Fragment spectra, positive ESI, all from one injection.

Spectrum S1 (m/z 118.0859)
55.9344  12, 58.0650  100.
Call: The ion is C5H12NO2+. Confidence 0.99. tR 0.1 min.
Assigned peaks: 58.0650: C3H8N+ (C2H4O2 lost)

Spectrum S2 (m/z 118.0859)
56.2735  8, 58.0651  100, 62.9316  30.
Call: The ion is C5H12NO2+. This scan alone may not settle the call. Confidence 0.94. tR 0.1 min.
Assigned peaks: 58.0651: C3H8N+ (C2H4O2 lost)

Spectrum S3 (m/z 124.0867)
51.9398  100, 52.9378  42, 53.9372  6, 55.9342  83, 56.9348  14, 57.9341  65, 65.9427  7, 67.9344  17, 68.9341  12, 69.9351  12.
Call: Likely inorganic or metal-containing ion. Confidence 0.80. tR 0.2 min.

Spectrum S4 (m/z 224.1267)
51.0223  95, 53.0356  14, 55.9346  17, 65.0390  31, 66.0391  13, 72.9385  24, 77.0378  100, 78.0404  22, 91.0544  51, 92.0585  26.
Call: The ion is C12H18NO3+. This scan alone may not settle the call. Confidence 0.98. tR 0.2 min.
Assigned peaks: 91.0544: C7H7+ (C5H11NO3 lost); 77.0378: C6H5+ (C6H13NO3 lost); 65.0390: C5H5+ (C7H13NO3 lost); 51.0223: C4H3+ (C8H15NO3 lost)

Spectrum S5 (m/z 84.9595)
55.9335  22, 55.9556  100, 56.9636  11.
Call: Likely inorganic or metal-containing ion. Confidence 0.80. tR 0.3 min.

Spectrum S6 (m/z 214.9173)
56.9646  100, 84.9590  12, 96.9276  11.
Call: Likely inorganic or metal-containing ion. Confidence 0.80. tR 0.3 min.

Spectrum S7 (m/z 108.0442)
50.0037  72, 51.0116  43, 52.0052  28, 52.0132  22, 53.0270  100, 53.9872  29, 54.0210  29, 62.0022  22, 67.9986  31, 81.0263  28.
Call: C6H6NO+; most likely C6H5NO as [M+H]+. No structure assigned. This scan alone may not settle the call. Confidence 0.82. tR 0.3 min.
Candidates for C6H5NO [M+H]+, with the chance of each: 0.23 Nitrosobenzene, O=Nc1ccccc1; 0.09 Pyridine-3-carbaldehyde, O=Cc1cccnc1; 0.03 4-ethynyl-2-methyl-1,3-oxazole, C#Cc1coc(C)n1; 0.65 none of these
Assigned peaks: 62.0022: C4N+ (C2H6O lost); 50.0037: C3N+ (C3H6O lost)

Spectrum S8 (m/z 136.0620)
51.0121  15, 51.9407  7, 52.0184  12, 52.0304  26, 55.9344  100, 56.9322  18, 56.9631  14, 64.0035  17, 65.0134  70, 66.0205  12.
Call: Ion formula probably C5H6N5+. Some main peaks are unassigned, so the spectrum may be mixed. tR 0.5 min.

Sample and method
Organism or sample type: Antarctic bacteria
Mass spectrometer: Agilent QTOF
Study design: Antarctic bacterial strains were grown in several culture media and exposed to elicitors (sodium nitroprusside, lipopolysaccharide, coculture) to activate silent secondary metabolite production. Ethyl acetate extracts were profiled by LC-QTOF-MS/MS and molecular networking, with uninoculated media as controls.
Medium: YES
Study: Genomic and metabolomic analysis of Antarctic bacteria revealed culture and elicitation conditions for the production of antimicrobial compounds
